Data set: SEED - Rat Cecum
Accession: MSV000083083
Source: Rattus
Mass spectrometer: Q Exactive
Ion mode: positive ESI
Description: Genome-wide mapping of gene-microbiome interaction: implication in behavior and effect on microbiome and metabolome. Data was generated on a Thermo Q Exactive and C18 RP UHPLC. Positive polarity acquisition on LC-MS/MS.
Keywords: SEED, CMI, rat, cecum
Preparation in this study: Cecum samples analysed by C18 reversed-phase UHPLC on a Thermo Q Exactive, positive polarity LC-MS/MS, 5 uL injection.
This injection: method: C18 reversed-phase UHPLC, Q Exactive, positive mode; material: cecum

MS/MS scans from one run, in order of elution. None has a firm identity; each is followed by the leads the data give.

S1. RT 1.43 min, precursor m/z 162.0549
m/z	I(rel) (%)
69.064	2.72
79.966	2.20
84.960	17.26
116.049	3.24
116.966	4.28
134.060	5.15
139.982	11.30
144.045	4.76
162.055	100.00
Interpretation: Best ion formula, uncertain: C9H8NO2+.

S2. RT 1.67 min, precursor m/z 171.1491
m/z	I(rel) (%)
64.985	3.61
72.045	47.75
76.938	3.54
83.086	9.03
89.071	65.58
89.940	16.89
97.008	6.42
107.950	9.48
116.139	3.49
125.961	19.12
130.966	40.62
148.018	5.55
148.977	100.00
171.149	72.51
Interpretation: Best ion formula, uncertain: C9H19N2O+.

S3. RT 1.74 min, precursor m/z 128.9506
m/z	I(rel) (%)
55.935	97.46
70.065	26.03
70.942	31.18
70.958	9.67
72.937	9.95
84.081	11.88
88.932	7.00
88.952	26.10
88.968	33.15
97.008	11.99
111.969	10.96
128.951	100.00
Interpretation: Likely inorganic or metal-containing ion.

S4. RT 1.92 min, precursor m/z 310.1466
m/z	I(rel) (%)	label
100.022	12.46	C4H6NS+
146.027	81.15	C5H8NO2S+ (loss of C11H16O)
191.174	5.50
221.222	6.79
310.146	100.00	C16H24NO3S+ precursor
Interpretation: Best ion formula, uncertain: C16H24NO3S+.
Candidates for C16H23NO3S [M+H]+, with the chance of each: 0.06 CCC(C)(C)c1ccc(OCC2NC(C(=O)O)CS2)cc1 | 0.04 Cc1ccc(C(C)(C)C)c(OCC2NC(C(=O)O)CS2)c1 | 0.90 something else

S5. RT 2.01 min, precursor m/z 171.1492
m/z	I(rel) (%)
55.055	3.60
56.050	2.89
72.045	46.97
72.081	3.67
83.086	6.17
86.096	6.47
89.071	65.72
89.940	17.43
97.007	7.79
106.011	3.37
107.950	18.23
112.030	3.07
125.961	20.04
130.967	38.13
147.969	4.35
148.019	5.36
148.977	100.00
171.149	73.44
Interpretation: Best ion formula, uncertain: C9H19N2O+.

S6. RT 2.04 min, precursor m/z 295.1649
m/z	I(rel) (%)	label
86.012	3.57
91.115	3.63
101.060	5.33	C5H9O2+ (loss of C10H14N2O2)
134.081	7.55	C5H12NO3+ (loss of C10H11NO)
136.062	36.28
136.075	28.93	C8H10NO+ (loss of C7H13NO3)
162.041	21.57	C8H6N2O2+•
195.113	37.79	C10H15N2O2+ (loss of C5H8O2)
202.811	4.57
295.164	100.00	C15H23N2O4+ precursor
Interpretation: Likely formula C15H22N2O4 ([M+H]+, ion C15H23N2O4+). A better scan would help confirm this.
Candidates for C15H22N2O4 [M+H]+, with the chance of each: 0.10 H-Tyr-Ile-OH, CCC(C)C(NC(=O)C(N)Cc1ccc(O)cc1)C(=O)O | 0.03 methyl 4-amino-N-(tert-butoxycarbonyl)phenylalaninate, COC(=O)C(Cc1ccc(N)cc1)NC(=O)OC(C)(C)C | 0.87 something else

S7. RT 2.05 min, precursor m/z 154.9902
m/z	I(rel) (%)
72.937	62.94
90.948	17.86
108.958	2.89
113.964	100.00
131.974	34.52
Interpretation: Likely inorganic or metal-containing ion.

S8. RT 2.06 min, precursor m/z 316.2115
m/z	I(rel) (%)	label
62.060	9.39	C2H8NO+
81.070	7.20	C6H9+
93.892	5.91
102.091	100.00	C5H12NO+
123.117	22.50	C9H15+ (loss of C7H15NO5)
158.043	9.62
194.872	5.36
264.027	5.26
316.211	42.92	C16H30NO5+ precursor
Interpretation: Likely formula C16H29NO5 ([M+H]+, ion C16H30NO5+).
Candidates for C16H29NO5 [M+H]+, with the chance of each: 0.11 COC(=O)CCC(=O)OCCN1C(C)(C)CC(O)CC1(C)C | 0.03 CC1(C)CC(OC(=O)CCCC(=O)O)CC(C)(C)N1CCO (in silico) | 0.03 COC(=O)CCC(=O)OC1CC(C)(C)N(CCO)C(C)(C)C1 (in silico) | 0.83 something else

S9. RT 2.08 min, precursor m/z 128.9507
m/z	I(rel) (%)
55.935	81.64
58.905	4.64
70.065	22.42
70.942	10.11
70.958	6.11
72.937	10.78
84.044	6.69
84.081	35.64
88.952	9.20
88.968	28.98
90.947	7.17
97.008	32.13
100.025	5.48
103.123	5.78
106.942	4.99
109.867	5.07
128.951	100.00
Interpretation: Likely inorganic or metal-containing ion.

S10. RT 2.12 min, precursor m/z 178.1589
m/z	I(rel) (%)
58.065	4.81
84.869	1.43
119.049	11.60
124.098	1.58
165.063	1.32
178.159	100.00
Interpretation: Likely formula C12H19N ([M+H]+, ion C12H20N+).

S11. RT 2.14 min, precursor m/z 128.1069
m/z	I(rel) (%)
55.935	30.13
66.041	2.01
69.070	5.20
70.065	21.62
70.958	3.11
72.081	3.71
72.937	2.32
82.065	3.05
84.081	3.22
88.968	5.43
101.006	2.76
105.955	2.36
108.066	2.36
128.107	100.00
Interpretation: Best ion formula, uncertain: C7H14NO+.

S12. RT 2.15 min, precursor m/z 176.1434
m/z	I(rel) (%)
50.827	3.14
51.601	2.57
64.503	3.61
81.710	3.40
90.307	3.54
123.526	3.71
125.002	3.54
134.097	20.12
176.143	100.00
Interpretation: The ion is C12H18N+. A better scan would help confirm this.

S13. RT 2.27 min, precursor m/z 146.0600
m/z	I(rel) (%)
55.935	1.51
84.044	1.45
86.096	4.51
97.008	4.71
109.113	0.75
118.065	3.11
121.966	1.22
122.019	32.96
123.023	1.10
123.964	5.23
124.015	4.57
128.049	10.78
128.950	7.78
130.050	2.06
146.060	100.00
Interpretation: The ion is C9H8NO+.

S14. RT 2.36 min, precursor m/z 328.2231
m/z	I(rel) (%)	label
69.040	5.55
70.065	100.00	C4H8N+
72.069	4.49
72.081	6.64	C4H10N+
76.973	4.59
136.076	45.95	C8H10NO+ (loss of C8H20N2O3)
169.133	56.88	C9H17N2O+ (loss of C7H13NO3)
178.072	7.89
182.781	5.41
197.128	23.84	C10H17N2O2+ (loss of C6H13NO2)
229.154	32.64	C11H21N2O3+ (loss of C5H9NO)
328.222	5.65	C16H30N3O4+ precursor
Interpretation: [M+H]+ of C16H29N3O4; a weak lead is Diprotin B, CC(C)CC(NC(=O)C1CCCN1C(=O)C(N)C(C)C)C(=O)O or something close to it.
Candidates for C16H29N3O4 [M+H]+, with the chance of each: 0.30 Diprotin B, CC(C)CC(NC(=O)C1CCCN1C(=O)C(N)C(C)C)C(=O)O | 0.11 CCC(C)C(NC(=O)C1CCCN1C(=O)C(N)C(C)C)C(=O)O | 0.59 something else

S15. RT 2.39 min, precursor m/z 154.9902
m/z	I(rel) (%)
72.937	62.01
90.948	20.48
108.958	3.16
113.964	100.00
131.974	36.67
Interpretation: Likely inorganic or metal-containing ion.

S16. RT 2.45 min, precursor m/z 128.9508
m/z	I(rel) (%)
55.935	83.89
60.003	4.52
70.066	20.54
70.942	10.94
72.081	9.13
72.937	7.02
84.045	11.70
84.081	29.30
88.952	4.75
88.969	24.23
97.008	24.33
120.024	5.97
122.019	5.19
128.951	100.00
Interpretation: Likely inorganic or metal-containing ion.

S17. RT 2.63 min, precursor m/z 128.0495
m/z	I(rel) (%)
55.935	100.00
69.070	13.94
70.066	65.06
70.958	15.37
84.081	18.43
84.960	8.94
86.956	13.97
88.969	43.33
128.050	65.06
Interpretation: Best ion formula, uncertain: C9H6N+. Another ion of the same compound would help confirm this. Some main peaks are unassigned, so the spectrum may be mixed.

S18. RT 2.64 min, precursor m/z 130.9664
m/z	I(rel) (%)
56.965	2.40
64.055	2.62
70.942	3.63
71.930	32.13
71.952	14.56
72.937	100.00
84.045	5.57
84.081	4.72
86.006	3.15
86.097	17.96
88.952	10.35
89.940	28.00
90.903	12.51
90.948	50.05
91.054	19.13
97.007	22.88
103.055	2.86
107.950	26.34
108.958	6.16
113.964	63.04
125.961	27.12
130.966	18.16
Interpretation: Likely inorganic or metal-containing ion.

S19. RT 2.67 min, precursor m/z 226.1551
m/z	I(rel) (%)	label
86.096	23.32	C5H12N+ (loss of C6H8N2O2)
95.997	4.15
96.880	4.61
113.071	6.84	C5H9N2O+ (loss of C6H11NO)
126.054	4.73	C6H8NO2+ (loss of C5H12N2)
130.021	4.09
139.990	4.61
156.077	100.00	C6H10N3O2+ (loss of C5H10)
157.061	11.29
226.157	4.95	C11H20N3O2+ precursor
Interpretation: Likely formula C11H19N3O2 ([M+H]+, ion C11H20N3O2+). A better scan would help confirm this.
Candidates for C11H19N3O2 [M+H]+, with the chance of each: 0.34 CCCC(C)C1(CC)C(=N)NC(O)=NC1=O | 0.66 something else
